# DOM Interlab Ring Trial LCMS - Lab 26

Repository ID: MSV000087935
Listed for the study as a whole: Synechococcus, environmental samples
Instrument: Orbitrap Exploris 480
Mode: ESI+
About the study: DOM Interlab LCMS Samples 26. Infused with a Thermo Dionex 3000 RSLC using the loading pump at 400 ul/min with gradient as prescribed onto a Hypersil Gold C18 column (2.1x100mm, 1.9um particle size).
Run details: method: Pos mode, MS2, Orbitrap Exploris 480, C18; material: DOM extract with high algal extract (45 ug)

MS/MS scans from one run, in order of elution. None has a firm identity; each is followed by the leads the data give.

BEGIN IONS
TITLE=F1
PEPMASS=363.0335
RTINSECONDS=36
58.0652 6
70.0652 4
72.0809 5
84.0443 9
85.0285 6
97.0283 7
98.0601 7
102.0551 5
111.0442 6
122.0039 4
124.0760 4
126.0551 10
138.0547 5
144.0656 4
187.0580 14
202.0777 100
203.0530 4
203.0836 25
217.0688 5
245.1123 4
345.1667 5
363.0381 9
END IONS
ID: Small ions: 126.0551 C6H8NO2+, 111.0442 C6H7O2+, 98.0601 C5H8NO+, 97.0283 C5H5O2+, 85.0285 C4H5O2+, 84.0443 C4H6NO+, 58.0652 C3H8N+. No formula scored well. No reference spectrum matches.

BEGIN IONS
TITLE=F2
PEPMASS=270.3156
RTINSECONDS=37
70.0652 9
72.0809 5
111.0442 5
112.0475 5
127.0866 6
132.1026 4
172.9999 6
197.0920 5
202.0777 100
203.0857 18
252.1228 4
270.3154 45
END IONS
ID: Tentative composition C18H40N+.

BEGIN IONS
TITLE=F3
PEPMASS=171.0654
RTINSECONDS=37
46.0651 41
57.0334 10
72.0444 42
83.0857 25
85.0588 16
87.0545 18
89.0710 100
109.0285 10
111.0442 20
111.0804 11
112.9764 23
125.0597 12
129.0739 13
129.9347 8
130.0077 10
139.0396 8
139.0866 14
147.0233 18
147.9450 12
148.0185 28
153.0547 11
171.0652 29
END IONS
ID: Tentative composition C8H11O4+. This ion alone may not settle the call.

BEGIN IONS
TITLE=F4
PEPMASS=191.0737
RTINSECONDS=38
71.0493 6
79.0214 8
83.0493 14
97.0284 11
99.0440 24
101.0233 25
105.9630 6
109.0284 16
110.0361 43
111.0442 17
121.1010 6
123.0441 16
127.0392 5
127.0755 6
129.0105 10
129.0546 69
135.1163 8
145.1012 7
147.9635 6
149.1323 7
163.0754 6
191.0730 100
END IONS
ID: Ranked ion formulas (unconfirmed): C8H15O3S+ (71% of fragment height). If C8H15O3S+: fragments: 129.0546 C6H9O3+, 127.0755 C7H11O2+, 127.0392 C6H7O3+, 123.0441 C7H7O2+, 111.0442 C6H7O2+, 109.0284 C6H5O2+, 101.0233 C4H5O3+, 99.0440 C5H7O2+, 97.0284 C5H5O2+, 83.0493 C5H7O+, 79.0214 C2H7OS+, 71.0493 C4H7O+. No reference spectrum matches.

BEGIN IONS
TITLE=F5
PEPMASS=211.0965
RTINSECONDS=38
83.0490 24 C5H7O+ (C6H8O3 lost)
87.0442 13 C4H7O2+ (C7H8O2 lost)
97.0283 8 C5H5O2+ (C6H10O2 lost)
97.0648 12 C6H9O+ (C5H6O3 lost)
110.0601 7
111.0440 70 C6H7O2+ (C5H8O2 lost)
113.0597 26 C6H9O2+ (C5H6O2 lost)
115.0390 81 C5H7O3+ (C6H8O lost)
115.0754 10 C6H11O2+ (C5H4O2 lost)
123.0804 9
143.0703 49 C7H11O3+ (C4H4O lost)
147.1172 6
151.0390 7 C8H7O3+ (C3H8O lost)
151.0755 8 C9H11O2+ (C2H4O2 lost)
151.1118 13
169.0974 10
193.0858 13 C11H13O3+ (H2O lost)
193.0968 6
193.1227 8
202.0777 100
203.0832 17
211.0962 31 C11H15O4+ precursor
END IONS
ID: The ion is C11H15O4+.

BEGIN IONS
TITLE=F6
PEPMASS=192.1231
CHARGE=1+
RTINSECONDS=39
58.0650 13 C3H8N+ (C5H10O4 lost)
61.9767 13
66.0418 15
70.0653 12 C4H8N+ (C4H10O4 lost)
74.0600 36 C3H8NO+ (C5H10O3 lost)
94.0370 13
98.0601 13 C5H8NO+ (C3H10O3 lost)
99.0443 14 C5H7O2+ (C3H11NO2 lost)
102.0548 13 C4H8NO2+ (C4H10O2 lost)
118.0861 44 C5H12NO2+ (C3H6O2 lost)
123.9645 33
128.0708 14 C6H10NO2+ (C2H8O2 lost)
130.0134 25
130.0580 12
133.0647 29
150.9509 25
160.0969 71 C7H14NO3+ (CH4O lost)
164.0702 11
168.9617 20
174.1128 18 C8H16NO3+ (H2O lost)
186.9587 17
192.1232 100 C8H18NO4+ precursor
END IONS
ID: Ion C8H18NO4+, likely [M+H]+ of C8H17NO4; structure open.

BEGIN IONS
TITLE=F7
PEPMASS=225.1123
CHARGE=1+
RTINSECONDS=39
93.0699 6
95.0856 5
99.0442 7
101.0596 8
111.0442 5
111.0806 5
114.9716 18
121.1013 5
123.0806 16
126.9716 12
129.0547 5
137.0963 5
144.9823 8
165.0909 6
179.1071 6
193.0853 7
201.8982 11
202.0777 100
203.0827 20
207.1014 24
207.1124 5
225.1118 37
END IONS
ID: Tentative composition C12H17O4+. Much of the strong signal is not assigned to this ion.

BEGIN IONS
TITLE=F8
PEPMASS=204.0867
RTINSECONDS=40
60.0445 7 C2H6NO+ (C6H8O4 lost)
84.0443 14 C4H6NO+ (C4H8O4 lost)
84.9597 5
97.0285 6 C5H5O2+ (C3H9NO3 lost)
98.0601 7 C5H8NO+ (C3H6O4 lost)
104.0342 4 C3H6NO3+ (C5H8O2 lost)
111.0441 7 C6H7O2+ (C2H7NO3 lost)
114.0552 4 C5H8NO2+ (C3H6O3 lost)
126.0550 41 C6H8NO2+ (C2H6O3 lost)
126.9715 4
127.0390 5 C6H7O3+ (C2H7NO2 lost)
138.0550 44 C7H8NO2+ (CH6O3 lost)
144.0655 19 C6H10NO3+ (C2H4O2 lost)
162.0764 6 C6H12NO4+ (C2H2O lost)
168.0654 18 C8H10NO3+ (2 H2O lost)
180.9840 6
186.0760 16 C8H12NO4+ (H2O lost)
202.0777 100
204.0871 41 C8H14NO5+ precursor
END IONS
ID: The ion is C8H14NO5+.

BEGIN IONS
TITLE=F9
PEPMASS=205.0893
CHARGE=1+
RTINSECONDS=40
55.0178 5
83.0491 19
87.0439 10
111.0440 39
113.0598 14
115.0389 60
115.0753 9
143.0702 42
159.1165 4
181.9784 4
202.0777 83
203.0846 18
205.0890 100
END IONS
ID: Small ions: 143.0702 C7H11O3+, 115.0753 C6H11O2+, 115.0389 C5H7O3+, 113.0598 C6H9O2+, 87.0439 C4H7O2+, 83.0491 C5H7O+, 55.0178 C3H3O+. No formula scored well. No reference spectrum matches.

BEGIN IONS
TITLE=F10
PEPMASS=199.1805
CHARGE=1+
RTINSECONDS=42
74.0964 100 C4H12N+ (C7H11NO lost)
97.0645 5 C6H9O+ (C5H14N2 lost)
100.0756 30 C5H10NO+ (C6H13N lost)
106.9917 15
123.0803 5
125.0025 26
131.0068 5
139.0759 7
158.0029 31
176.0134 26
181.0859 6
184.9692 12
199.1806 100 C11H23N2O+ precursor
END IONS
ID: [M+H]+ of C11H22N2O; a weak lead is 3-cyclohexyl-1,1-diethylurea, CCN(CC)C(=O)NC1CCCCC1 or something close to it. Class: Organic carbonic acids and derivatives.
Chance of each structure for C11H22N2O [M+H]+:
  3-cyclohexyl-1,1-diethylurea, CCN(CC)C(=O)NC1CCCCC1, p=0.47
  something else, p=0.53

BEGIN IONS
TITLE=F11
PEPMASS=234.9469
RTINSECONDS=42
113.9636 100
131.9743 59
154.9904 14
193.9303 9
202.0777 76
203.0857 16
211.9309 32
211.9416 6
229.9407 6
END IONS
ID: Reads as inorganic or metal-containing ion.

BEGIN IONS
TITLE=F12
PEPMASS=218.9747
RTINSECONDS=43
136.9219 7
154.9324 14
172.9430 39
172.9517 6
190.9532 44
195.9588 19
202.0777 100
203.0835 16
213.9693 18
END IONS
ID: Reads as inorganic or metal-containing ion.

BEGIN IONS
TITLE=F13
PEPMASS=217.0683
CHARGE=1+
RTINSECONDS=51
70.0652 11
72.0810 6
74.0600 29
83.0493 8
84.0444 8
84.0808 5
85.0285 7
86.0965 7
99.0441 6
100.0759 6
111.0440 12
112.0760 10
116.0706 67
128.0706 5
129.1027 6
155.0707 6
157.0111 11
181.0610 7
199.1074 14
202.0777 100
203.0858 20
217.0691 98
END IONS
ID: Small ions: 112.0760 C6H10NO+, 84.0444 C4H6NO+, 74.0600 C3H8NO+, 70.0652 C4H8N+. No formula scored well. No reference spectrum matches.

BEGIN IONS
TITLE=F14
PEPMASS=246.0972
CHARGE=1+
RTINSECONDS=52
84.0445 2 C4H6NO+ (C6H10O5 lost)
122.0599 1 C7H8NO+ (C3H8O5 lost)
125.0597 1 C7H9O2+ (C3H7NO4 lost)
126.0550 2 C6H8NO2+ (C4H8O4 lost)
136.0756 2 C8H10NO+ (C2H6O5 lost)
138.0552 1 C7H8NO2+ (C3H8O4 lost)
140.0706 1 C7H10NO2+ (C3H6O4 lost)
146.0811 3 C6H12NO3+ (C4H4O3 lost)
152.0706 7 C8H10NO2+ (C2H6O4 lost)
154.0861 2 C8H12NO2+ (C2H4O4 lost)
168.0655 3 C8H10NO3+ (C2H6O3 lost)
172.0604 3 C7H10NO4+ (C3H6O2 lost)
180.0656 1 C9H10NO3+ (CH6O3 lost)
182.0810 3 C9H12NO3+ (CH2O2 + H2O lost)
198.0762 3 C9H12NO4+ (CH4O2 lost)
200.0918 16 C9H14NO4+ (CH2O2 lost)
202.0777 11
203.0850 3
210.0762 5 C10H12NO4+ (2 H2O lost)
228.0865 3 C10H14NO5+ (H2O lost)
231.0743 2 C9H13NO6+•
246.0971 100 C10H16NO6+ precursor
END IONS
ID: Tentatively Mycosporine glycine, COC1=C(NCC(=O)O)CC(O)(CO)CC1=O (C10H15NO6, [M+H]+). Class: Carboxylic acids and derivatives.
Chance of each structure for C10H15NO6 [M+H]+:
  Mycosporine glycine, COC1=C(NCC(=O)O)CC(O)(CO)CC1=O, p=0.51
  something else, p=0.49

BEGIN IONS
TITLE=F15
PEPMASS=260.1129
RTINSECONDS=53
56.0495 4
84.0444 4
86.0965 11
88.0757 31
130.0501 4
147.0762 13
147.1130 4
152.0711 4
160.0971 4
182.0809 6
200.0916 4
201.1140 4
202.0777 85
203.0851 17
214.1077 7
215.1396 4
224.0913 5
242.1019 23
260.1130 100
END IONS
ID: Ion C11H18NO6+, likely [M+H]+ of C11H17NO6; structure open.

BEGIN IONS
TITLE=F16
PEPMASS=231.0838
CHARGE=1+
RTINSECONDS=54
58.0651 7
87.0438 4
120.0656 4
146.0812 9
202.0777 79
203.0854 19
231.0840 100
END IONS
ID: Small ions: 58.0651 C3H8N+. No formula scored well. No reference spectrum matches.

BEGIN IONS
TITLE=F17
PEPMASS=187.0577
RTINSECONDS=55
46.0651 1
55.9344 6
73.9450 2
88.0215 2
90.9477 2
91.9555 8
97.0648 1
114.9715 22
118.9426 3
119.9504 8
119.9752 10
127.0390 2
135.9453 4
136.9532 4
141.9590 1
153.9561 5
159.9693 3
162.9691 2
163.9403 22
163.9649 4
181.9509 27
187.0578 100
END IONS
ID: Tentative composition C6H12NaO5+. The call may need more than this one scan.

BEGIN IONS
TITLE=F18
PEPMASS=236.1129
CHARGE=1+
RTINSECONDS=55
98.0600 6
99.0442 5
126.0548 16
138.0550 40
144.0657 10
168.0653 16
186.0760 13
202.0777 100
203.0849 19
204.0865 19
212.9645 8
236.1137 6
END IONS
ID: The ion is C9H18NO6+.

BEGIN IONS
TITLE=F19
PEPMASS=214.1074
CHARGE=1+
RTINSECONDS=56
74.0237 6 C2H4NO2+ (C8H12O2 lost)
80.0495 5 C5H6N+ (C5H10O4 lost)
84.0443 3 C4H6NO+ (C6H10O3 lost)
95.0855 4 C7H11+ (C3H5NO4 lost)
112.0394 2 C5H6NO2+ (C5H10O2 lost)
122.0964 16 C8H12N+ (C2H4O4 lost)
123.0804 3
126.0550 7 C6H8NO2+ (C4H8O2 lost)
150.0913 7 C9H12NO+ (CH2O2 + H2O lost)
154.0499 2 C7H8NO3+ (C3H8O lost)
154.0862 6 C8H12NO2+ (C2H4O2 lost)
168.1019 41 C9H14NO2+ (CH2O2 lost)
178.0858 2 C10H12NO2+ (2 H2O lost)
196.0968 9 C10H14NO3+ (H2O lost)
202.0777 48
203.0852 10
214.1074 100 C10H16NO4+ precursor
END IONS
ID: The ion is C10H16NO4+.

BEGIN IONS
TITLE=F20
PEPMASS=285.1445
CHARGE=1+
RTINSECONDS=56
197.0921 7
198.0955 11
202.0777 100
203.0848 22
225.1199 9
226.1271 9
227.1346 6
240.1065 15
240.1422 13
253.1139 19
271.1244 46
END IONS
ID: Tentative composition C13H21N2O5+. The call may need more than this one scan. Much of the strong signal is not assigned to this ion.

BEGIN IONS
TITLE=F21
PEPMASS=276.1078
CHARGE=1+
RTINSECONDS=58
84.0443 9 C4H6NO+ (C7H12O6 lost)
98.0601 9 C5H8NO+ (C6H10O6 lost)
126.0550 31 C6H8NO2+ (C5H10O5 lost)
138.0550 100 C7H8NO2+ (C4H10O5 lost)
144.0655 20 C6H10NO3+ (C5H8O4 lost)
168.0655 26 C8H10NO3+ (C3H8O4 lost)
186.0762 19 C8H12NO4+ (C3H6O3 lost)
202.0777 57
203.0852 12
226.8936 8
252.8730 6
276.1076 15 C11H18NO7+ precursor
END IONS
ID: [M+H-H2O]+ of C11H19NO8; a weak lead is N-Acetylmuramic Acid, CC(=O)NC1C(O)OC(CO)C(O)C1OC(C)C(=O)O or something close to it. Class: Organooxygen compounds.
Chance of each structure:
  N-Acetylmuramic Acid, CC(=O)NC1C(O)OC(CO)C(O)C1OC(C)C(=O)O as [M+H-H2O]+, p=0.43
  (5-acetamido-3,4,6-trihydroxyoxan-2-yl)methyl prop-2-enoate, C=CC(=O)OCC1OC(O)C(NC(C)=O)C(O)C1O as [M+H]+, p=0.04
  C=CC(=O)N(C(C)=O)C1C(O)OC(CO)C(O)C1O as [M+H]+, p=0.03
  something else, p=0.50

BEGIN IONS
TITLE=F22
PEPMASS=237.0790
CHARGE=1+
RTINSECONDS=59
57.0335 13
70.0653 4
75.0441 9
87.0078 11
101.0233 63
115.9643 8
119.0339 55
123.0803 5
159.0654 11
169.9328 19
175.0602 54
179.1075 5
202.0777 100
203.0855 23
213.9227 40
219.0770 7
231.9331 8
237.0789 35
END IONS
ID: Small ions: 159.0654 C7H11O4+, 119.0339 C4H7O4+, 101.0233 C4H5O3+, 87.0078 C3H3O3+, 75.0441 C3H7O2+, 57.0335 C3H5O+. No formula scored well. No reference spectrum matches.
